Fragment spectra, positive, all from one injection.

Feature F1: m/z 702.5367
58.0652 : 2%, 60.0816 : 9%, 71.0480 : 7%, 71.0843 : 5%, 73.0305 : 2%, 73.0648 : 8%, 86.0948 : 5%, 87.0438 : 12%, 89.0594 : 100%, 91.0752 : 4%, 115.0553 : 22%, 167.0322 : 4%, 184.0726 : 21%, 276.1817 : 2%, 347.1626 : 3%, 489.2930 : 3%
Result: C35H76NO12+; most likely C35H72O12 as [M+NH4]+. No structure assigned. Eluted at 312 s.
Annotated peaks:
  184.0726 C9H12O4+•
  89.0594 C4H9O2+
  87.0438 C4H7O2+
  73.0648 C4H9O+

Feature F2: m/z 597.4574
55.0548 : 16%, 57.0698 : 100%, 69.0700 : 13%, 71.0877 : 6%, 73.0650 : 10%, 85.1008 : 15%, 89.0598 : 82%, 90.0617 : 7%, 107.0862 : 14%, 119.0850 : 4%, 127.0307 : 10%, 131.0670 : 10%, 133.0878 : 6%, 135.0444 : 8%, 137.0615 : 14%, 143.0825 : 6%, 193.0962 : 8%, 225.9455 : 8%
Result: [M+H]+ of C31H64O10; probably CCCCCCCCCCCCCOCCOCCOCCOCCOCCOCCOCCOCCOCCO or a near isomer. Class: Organooxygen compounds. Eluted at 314 s.
Annotated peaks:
  135.0444 C8H7O2+
  119.0850 C9H11+
  107.0862 C8H11+
  89.0598 C4H9O2+
  85.1008 C6H13+
  73.0650 C4H9O+
  69.0700 C5H9+
  57.0698 C4H9+
  55.0548 C4H7+
Possible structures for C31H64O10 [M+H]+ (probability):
  CCCCCCCCCCCCCOCCOCCOCCOCCOCCOCCOCCOCCOCCO, p=0.72
  not listed, p=0.28

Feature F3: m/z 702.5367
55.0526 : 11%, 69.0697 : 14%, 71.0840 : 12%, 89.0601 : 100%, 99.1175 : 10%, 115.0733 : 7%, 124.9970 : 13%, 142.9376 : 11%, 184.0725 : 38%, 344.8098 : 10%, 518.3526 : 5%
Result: By mass alone: 99.1175 C7H15+, 89.0601 C4H9O2+, 69.0697 C5H9+. Often a marker: 89.0601 (polyethylene glycol unit); isomers are possible. Eluted at 314 s.

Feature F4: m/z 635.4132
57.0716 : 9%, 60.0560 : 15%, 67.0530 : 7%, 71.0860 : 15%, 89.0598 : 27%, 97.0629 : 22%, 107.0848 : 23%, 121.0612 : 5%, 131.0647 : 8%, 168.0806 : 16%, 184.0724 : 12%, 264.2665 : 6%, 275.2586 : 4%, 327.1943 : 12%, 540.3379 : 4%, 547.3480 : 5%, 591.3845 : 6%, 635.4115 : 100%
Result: By mass alone: 107.0848 C8H11+, 89.0598 C4H9O2+, 71.0860 C5H11+. Often a marker: 89.0598 (polyethylene glycol unit); isomers are possible. Eluted at 316 s.

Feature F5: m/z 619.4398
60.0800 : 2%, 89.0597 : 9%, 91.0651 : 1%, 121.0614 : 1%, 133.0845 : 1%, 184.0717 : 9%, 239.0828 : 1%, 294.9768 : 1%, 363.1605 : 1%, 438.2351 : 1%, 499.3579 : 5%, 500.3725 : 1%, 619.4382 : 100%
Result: By mass alone: 89.0597 C4H9O2+, 60.0800 C3H10N+. Often a marker: 89.0597 (polyethylene glycol unit); isomers are possible. Eluted at 317 s.

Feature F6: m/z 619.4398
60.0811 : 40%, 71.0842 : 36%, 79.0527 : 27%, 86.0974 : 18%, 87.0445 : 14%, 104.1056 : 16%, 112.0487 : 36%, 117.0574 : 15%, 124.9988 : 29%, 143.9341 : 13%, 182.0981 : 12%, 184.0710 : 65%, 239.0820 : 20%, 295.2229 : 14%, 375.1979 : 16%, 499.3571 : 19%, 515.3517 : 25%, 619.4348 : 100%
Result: By mass alone: 87.0445 C4H7O2+, 60.0811 C3H10N+. Eluted at 317 s.

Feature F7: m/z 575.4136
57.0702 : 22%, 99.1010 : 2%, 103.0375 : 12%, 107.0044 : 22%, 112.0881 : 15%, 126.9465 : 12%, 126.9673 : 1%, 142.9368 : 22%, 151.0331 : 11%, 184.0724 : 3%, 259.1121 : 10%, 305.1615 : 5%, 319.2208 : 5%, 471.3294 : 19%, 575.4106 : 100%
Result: Ion formula probably C29H60NaO9+. This ion alone may not settle the call. Eluted at 319 s.

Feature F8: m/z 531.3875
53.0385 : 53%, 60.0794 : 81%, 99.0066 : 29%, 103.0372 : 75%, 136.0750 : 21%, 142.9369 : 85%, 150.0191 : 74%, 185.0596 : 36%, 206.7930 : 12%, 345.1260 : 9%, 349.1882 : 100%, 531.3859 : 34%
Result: Ion formula probably C27H56NaO8+. This ion alone may not settle the call. Much of the strong signal is not assigned to this ion. Eluted at 320 s.

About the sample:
Organism: Tunicata
Instrument: 6545 Q-TOF LC/MS
Preparation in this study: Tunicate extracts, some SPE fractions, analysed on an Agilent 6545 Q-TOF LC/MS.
Material: tunicate
Method: Agilent 6545 Q-TOF LC/MS
Dataset: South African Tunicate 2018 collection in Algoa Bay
